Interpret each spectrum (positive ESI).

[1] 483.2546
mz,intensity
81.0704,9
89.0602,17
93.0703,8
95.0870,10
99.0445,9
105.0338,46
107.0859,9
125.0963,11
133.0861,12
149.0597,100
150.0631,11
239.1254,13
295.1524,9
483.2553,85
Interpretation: Best ion formula, uncertain: C23H40NaO9+. This ion alone may not settle the call. Observed at 4.9 min.
Peak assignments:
  81.0704 = C6H9+
  89.0602 = C4H9O2+
  93.0703 = C7H9+
  99.0445 = C5H7O2+
  105.0338 = C7H5O+
  107.0859 = C8H11+
  125.0963 = C8H13O+
  149.0597 = C9H9O2+
  239.1254 = C11H20NaO4+
  295.1524 = C14H24NaO5+ (loss of C9H16O4)
  483.2553 = precursor

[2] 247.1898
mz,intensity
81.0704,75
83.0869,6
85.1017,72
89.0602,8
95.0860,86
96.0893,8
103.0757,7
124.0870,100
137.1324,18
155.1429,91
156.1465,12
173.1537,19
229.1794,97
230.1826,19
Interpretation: Ion formula C13H27O4+; adduct and structure open. Observed at 4.8 min.
Peak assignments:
  81.0704 = C6H9+ (loss of C7H18O4)
  85.1017 = C6H13+ (loss of C7H14O4)
  89.0602 = C4H9O2+ (loss of C9H18O2)
  95.0860 = C7H11+ (loss of C6H16O4)
  103.0757 = C5H11O2+ (loss of C8H16O2)
  137.1324 = C10H17+ (loss of C3H10O4)
  155.1429 = C10H19O+ (loss of C3H8O3)
  173.1537 = C10H21O2+ (loss of C3H6O2)
  229.1794 = C13H25O3+ (loss of H2O)

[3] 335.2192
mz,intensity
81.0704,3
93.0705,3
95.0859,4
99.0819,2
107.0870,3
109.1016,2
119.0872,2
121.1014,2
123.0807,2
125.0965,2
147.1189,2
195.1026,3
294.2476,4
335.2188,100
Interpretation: Fragments with one fitting formula: 125.0965 C8H13O+, 121.1014 C9H13+, 109.1016 C8H13+, 95.0859 C7H11+, 93.0705 C7H9+, 81.0704 C6H9+. Observed at 4.9 min.

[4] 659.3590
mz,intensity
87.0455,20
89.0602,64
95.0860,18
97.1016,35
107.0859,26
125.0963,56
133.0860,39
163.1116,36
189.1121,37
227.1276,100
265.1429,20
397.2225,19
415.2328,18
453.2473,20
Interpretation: Best ion formula, uncertain: C31H56NaO13+. The call may need more than this one scan. Observed at 4.8 min.
Peak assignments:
  89.0602 = C4H9O2+
  95.0860 = C7H11+
  97.1016 = C7H13+
  107.0859 = C8H11+
  125.0963 = C8H13O+
  163.1116 = C11H15O+
  189.1121 = C9H17O4+
  227.1276 = C12H19O4+
  453.2473 = C22H38NaO8+

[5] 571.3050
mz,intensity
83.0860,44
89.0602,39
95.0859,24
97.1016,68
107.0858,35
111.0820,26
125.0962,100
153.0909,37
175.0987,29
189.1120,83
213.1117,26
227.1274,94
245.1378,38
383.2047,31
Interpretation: Fragments with one fitting formula: 107.0858 C8H11+, 97.1016 C7H13+, 95.0859 C7H11+, 89.0602 C4H9O2+, 83.0860 C6H11+. Observed at 4.8 min.

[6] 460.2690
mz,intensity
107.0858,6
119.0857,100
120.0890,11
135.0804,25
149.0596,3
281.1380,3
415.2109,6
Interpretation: Best ion formula, uncertain: C26H38NO6+. A better scan would help confirm this. Observed at 4.9 min.
Peak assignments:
  107.0858 = C8H11+
  119.0857 = C9H11+
  135.0804 = C9H11O+
  415.2109 = C24H31O6+ (loss of C2H7N)

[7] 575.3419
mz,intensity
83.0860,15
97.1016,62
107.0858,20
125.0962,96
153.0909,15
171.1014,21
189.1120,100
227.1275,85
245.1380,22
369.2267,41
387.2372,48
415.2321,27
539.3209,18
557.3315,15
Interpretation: Best ion formula, uncertain: C29H51O11+. Observed at 4.8 min.
Peak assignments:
  83.0860 = C6H11+
  97.1016 = C7H13+
  107.0858 = C8H11+
  125.0962 = C8H13O+
  153.0909 = C9H13O2+
  171.1014 = C9H15O3+
  189.1120 = C9H17O4+
  227.1275 = C12H19O4+
  245.1380 = C12H21O5+
  369.2267 = C20H33O6+
  387.2372 = C20H35O7+ (loss of C9H16O4)
  415.2321 = C21H35O8+ (loss of C8H16O3)
  539.3209 = C29H47O9+ (loss of 2 H2O)
  557.3315 = C29H49O10+ (loss of H2O)

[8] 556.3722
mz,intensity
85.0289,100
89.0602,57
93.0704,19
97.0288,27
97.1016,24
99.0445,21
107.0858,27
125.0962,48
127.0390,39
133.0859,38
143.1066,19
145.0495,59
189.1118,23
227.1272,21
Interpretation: Fragments with one fitting formula: 107.0858 C8H11+, 99.0445 C5H7O2+, 97.1016 C7H13+, 97.0288 C5H5O2+, 93.0704 C7H9+, 89.0602 C4H9O2+, 85.0289 C4H5O2+. Observed at 4.9 min.

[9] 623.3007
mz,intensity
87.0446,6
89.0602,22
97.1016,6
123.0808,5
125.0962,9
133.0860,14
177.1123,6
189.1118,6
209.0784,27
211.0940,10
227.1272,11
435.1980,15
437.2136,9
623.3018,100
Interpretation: Best ion formula, uncertain: C30H48NaO12+. This ion alone may not settle the call. Observed at 4.8 min.
Peak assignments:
  87.0446 = C4H7O2+
  89.0602 = C4H9O2+
  97.1016 = C7H13+
  123.0808 = C8H11O+
  125.0962 = C8H13O+
  177.1123 = C8H17O4+
  189.1118 = C9H17O4+
  209.0784 = C9H14NaO4+
  211.0940 = C9H16NaO4+
  227.1272 = C12H19O4+
  435.1980 = C21H32NaO8+ (loss of C9H16O4)
  437.2136 = C21H34NaO8+ (loss of C9H14O4)
  623.3018 = precursor

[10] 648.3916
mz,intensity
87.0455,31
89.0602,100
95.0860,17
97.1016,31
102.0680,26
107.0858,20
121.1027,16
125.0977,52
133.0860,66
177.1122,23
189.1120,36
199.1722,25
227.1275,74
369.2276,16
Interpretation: Likely formula C32H54O12 ([M+NH4]+, ion C32H58NO12+). A better scan would help confirm this. Observed at 4.9 min.
Peak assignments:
  89.0602 = C4H9O2+
  95.0860 = C7H11+
  97.1016 = C7H13+
  107.0858 = C8H11+
  177.1122 = C8H17O4+
  189.1120 = C9H17O4+
  227.1275 = C12H19O4+
  369.2276 = C20H33O6+

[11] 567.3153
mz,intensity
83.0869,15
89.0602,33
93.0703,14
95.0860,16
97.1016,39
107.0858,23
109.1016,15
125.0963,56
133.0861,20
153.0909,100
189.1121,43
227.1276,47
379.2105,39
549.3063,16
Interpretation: Best ion formula, uncertain: C30H47O10+. This ion alone may not settle the call. Observed at 4.9 min.
Peak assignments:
  89.0602 = C4H9O2+
  93.0703 = C7H9+
  95.0860 = C7H11+
  97.1016 = C7H13+
  107.0858 = C8H11+
  109.1016 = C8H13+
  125.0963 = C8H13O+
  153.0909 = C9H13O2+
  189.1121 = C9H17O4+
  227.1276 = C12H19O4+
  379.2105 = C21H31O6+ (loss of C9H16O4)
  549.3063 = C30H45O9+ (loss of H2O)

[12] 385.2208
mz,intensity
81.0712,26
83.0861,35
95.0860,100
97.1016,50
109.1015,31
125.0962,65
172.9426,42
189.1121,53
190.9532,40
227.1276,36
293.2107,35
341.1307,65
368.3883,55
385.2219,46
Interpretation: Best ion formula, uncertain: C20H33O7+. A better scan would help confirm this. Observed at 4.9 min.
Peak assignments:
  83.0861 = C6H11+
  95.0860 = C7H11+
  97.1016 = C7H13+
  109.1015 = C8H13+
  125.0962 = C8H13O+
  189.1121 = C9H17O4+ (loss of C11H16O3)
  227.1276 = C12H19O4+ (loss of C8H14O3)
  293.2107 = C18H29O3+ (loss of C2H4O4)
  385.2219 = precursor

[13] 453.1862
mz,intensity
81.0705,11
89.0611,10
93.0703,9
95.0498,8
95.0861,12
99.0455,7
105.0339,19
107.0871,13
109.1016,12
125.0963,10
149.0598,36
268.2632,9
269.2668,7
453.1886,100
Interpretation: Fragments with one fitting formula: 109.1016 C8H13+, 95.0861 C7H11+, 95.0498 C6H7O+, 93.0703 C7H9+, 81.0705 C6H9+. Observed at 4.9 min.

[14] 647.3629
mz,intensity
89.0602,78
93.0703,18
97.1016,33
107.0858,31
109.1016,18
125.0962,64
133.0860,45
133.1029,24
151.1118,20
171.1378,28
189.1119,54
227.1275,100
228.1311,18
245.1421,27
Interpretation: Best ion formula, uncertain: C32H55O13+. This ion alone may not settle the call. Observed at 4.8 min.
Peak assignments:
  89.0602 = C4H9O2+
  93.0703 = C7H9+
  97.1016 = C7H13+
  107.0858 = C8H11+
  109.1016 = C8H13+
  125.0962 = C8H13O+
  151.1118 = C10H15O+
  171.1378 = C10H19O2+
  189.1119 = C9H17O4+
  227.1275 = C12H19O4+

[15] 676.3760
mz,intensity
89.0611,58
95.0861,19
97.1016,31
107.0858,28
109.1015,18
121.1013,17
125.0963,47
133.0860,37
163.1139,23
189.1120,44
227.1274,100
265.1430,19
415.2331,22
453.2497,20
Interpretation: Fragments with one fitting formula: 121.1013 C9H13+, 109.1015 C8H13+, 107.0858 C8H11+, 97.1016 C7H13+, 95.0861 C7H11+. Observed at 4.8 min.

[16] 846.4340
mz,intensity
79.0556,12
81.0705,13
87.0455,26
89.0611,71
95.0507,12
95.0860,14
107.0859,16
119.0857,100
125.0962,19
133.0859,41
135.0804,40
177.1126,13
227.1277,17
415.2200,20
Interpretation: Fragments with one fitting formula: 119.0857 C9H11+, 107.0859 C8H11+, 95.0860 C7H11+, 81.0705 C6H9+. Observed at 4.9 min.

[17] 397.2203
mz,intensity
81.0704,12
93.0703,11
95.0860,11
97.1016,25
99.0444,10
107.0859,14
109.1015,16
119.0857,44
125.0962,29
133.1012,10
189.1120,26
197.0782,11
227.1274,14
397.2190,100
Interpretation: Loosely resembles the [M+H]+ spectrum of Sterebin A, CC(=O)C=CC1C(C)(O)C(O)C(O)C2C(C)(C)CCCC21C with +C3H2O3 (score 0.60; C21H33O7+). Ranked ion formulas (unconfirmed): C21H33O7+ (score 0.16, explains 88%); C19H34NaO7+ (score 0.11, explains 92%). Fragments with one fitting formula: 119.0857 C9H11+, 109.1015 C8H13+, 107.0859 C8H11+, 99.0444 C5H7O2+, 97.1016 C7H13+, 95.0860 C7H11+, 93.0703 C7H9+, 81.0704 C6H9+. Observed at 4.9 min.

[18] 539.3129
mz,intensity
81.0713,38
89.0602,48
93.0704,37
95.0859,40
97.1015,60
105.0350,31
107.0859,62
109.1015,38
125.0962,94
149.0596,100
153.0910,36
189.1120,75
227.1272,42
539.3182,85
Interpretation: Fragments with one fitting formula: 109.1015 C8H13+, 107.0859 C8H11+, 97.1015 C7H13+, 95.0859 C7H11+, 93.0704 C7H9+, 89.0602 C4H9O2+. Observed at 4.8 min.

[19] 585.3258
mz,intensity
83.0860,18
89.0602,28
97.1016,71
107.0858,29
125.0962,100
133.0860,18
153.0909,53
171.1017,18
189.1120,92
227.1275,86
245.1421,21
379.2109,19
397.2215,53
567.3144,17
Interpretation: Best ion formula, uncertain: C30H49O11+. Observed at 4.9 min.
Peak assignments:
  83.0860 = C6H11+
  89.0602 = C4H9O2+
  97.1016 = C7H13+
  107.0858 = C8H11+
  125.0962 = C8H13O+
  153.0909 = C9H13O2+
  171.1017 = C9H15O3+
  189.1120 = C9H17O4+
  227.1275 = C12H19O4+
  379.2109 = C21H31O6+
  397.2215 = C21H33O7+ (loss of C9H16O4)
  567.3144 = C30H47O10+ (loss of H2O)

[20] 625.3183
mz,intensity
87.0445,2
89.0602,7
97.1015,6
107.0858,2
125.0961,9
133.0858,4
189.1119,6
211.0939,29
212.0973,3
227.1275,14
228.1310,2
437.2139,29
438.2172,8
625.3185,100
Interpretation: Best ion formula, uncertain: C30H50NaO12+. Observed at 4.9 min.
Peak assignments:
  87.0445 = C4H7O2+
  89.0602 = C4H9O2+
  97.1015 = C7H13+
  107.0858 = C8H11+
  125.0961 = C8H13O+
  189.1119 = C9H17O4+
  211.0939 = C9H16NaO4+
  227.1275 = C12H19O4+
  437.2139 = C21H34NaO8+ (loss of C9H16O4)
  625.3185 = precursor

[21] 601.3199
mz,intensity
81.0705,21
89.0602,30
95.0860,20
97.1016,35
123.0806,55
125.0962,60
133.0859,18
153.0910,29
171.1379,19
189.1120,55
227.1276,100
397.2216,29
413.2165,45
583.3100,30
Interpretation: Likely formula C30H48O12 ([M+H]+, ion C30H49O12+). A better scan would help confirm this. Observed at 4.8 min.
Peak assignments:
  81.0705 = C6H9+
  89.0602 = C4H9O2+
  95.0860 = C7H11+
  97.1016 = C7H13+
  123.0806 = C8H11O+
  125.0962 = C8H13O+
  153.0910 = C9H13O2+
  171.1379 = C10H19O2+
  189.1120 = C9H17O4+
  227.1276 = C12H19O4+
  397.2216 = C21H33O7+
  413.2165 = C21H33O8+ (loss of C9H16O4)
  583.3100 = C30H47O11+ (loss of H2O)

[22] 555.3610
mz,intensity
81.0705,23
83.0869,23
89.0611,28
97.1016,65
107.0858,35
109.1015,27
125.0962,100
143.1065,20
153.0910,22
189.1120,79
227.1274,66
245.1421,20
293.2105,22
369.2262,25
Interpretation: Fragments with one fitting formula: 109.1015 C8H13+, 107.0858 C8H11+, 97.1016 C7H13+, 81.0705 C6H9+. Observed at 4.8 min.

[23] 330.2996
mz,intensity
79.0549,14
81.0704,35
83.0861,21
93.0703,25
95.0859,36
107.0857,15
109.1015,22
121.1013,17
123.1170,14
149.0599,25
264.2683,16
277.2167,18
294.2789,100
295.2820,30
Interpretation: Best ion formula, uncertain: C19H40NO3+. Observed at 4.9 min.
Peak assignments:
  79.0549 = C6H7+
  81.0704 = C6H9+
  83.0861 = C6H11+
  93.0703 = C7H9+
  95.0859 = C7H11+
  107.0857 = C8H11+
  109.1015 = C8H13+
  121.1013 = C9H13+
  123.1170 = C9H15+
  264.2683 = C18H34N+ (loss of CH6O3)
  294.2789 = C19H36NO+ (loss of 2 H2O)

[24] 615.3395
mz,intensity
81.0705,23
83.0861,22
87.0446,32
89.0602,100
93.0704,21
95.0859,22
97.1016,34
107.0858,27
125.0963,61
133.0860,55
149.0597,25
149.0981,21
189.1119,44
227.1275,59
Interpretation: Ranked ion formulas (unconfirmed): C31H51O12+ (score 0.13, explains 84%). Fragments with one fitting formula: 107.0858 C8H11+, 97.1016 C7H13+, 95.0859 C7H11+, 93.0704 C7H9+, 89.0602 C4H9O2+, 87.0446 C4H7O2+, 83.0861 C6H11+, 81.0705 C6H9+. Observed at 4.8 min.

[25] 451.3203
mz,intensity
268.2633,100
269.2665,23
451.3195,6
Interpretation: Likely formula C22H46N2O5S ([M+H]+, ion C22H47N2O5S+). Observed at 4.8 min.
Peak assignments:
  268.2633 = C17H34NO+ (loss of C5H13NO4S)
  451.3195 = precursor
Possible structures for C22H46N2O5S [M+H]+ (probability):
  CCCCCCCCCCCCCC(=O)NCCC[N+](C)(C)CC(O)CS(=O)(=O)[O-], p=49%
  not listed, p=51%

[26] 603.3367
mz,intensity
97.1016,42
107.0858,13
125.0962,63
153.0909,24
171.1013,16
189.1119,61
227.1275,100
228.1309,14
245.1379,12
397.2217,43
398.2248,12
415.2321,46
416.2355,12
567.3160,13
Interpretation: Best ion formula, uncertain: C30H51O12+. Observed at 4.9 min.
Peak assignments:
  97.1016 = C7H13+
  107.0858 = C8H11+
  125.0962 = C8H13O+
  153.0909 = C9H13O2+
  171.1013 = C9H15O3+
  189.1119 = C9H17O4+
  227.1275 = C12H19O4+
  245.1379 = C12H21O5+
  397.2217 = C21H33O7+
  415.2321 = C21H35O8+ (loss of C9H16O4)
  567.3160 = C30H47O10+ (loss of 2 H2O)

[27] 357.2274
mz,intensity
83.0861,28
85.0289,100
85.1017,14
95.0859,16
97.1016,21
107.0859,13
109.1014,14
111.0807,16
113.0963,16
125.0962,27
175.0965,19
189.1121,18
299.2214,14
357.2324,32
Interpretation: Ranked ion formulas (unconfirmed): C19H33O6+ (score 0.71, explains 88%). Top candidate: [M+H]+ of C19H32O6. If C19H33O6+: fragment formulas: 299.2214 C17H31O4+, 189.1121 C9H17O4+, 175.0965 C8H15O4+, 125.0962 C8H13O+, 113.0963 C7H13O+, 111.0807 C7H11O+, 109.1014 C8H13+, 107.0859 C8H11+, 97.1016 C7H13+, 95.0859 C7H11+, 85.1017 C6H13+, 85.0289 C4H5O2+, 83.0861 C6H11+. Observed at 4.9 min.

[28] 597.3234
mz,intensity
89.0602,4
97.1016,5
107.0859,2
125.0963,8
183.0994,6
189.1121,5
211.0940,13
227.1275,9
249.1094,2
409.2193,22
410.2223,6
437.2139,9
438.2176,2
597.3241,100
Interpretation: Best ion formula, uncertain: C29H50NaO11+. Observed at 4.8 min.
Peak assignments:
  89.0602 = C4H9O2+
  97.1016 = C7H13+
  107.0859 = C8H11+
  125.0963 = C8H13O+
  183.0994 = C8H16NaO3+
  189.1121 = C9H17O4+
  211.0940 = C9H16NaO4+
  227.1275 = C12H19O4+
  249.1094 = C12H18NaO4+
  409.2193 = C20H34NaO7+ (loss of C9H16O4)
  437.2139 = C21H34NaO8+ (loss of C8H16O3)
  597.3241 = precursor

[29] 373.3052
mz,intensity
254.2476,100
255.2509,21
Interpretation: [M+H]+ of C20H40N2O4; a weak lead is CCCCCCCCCCCCCC(=O)NCCN(CCO)CC(=O)O or something close to it. Likely class: Carboxylic acids and derivatives. Observed at 4.8 min.
Peak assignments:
  254.2476 = C16H32NO+ (loss of C4H9NO3)
Possible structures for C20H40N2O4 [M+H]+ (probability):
  CCCCCCCCCCCCCC(=O)NCCN(CCO)CC(=O)O, p=50%
  not listed, p=50%

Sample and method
Listed for the study as a whole: Homo sapiens, environmental samples
Mass spectrometer: Orbitrap (Q-Exactive)
Study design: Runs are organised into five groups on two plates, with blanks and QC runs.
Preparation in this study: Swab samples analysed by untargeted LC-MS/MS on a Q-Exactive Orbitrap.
Material: swab
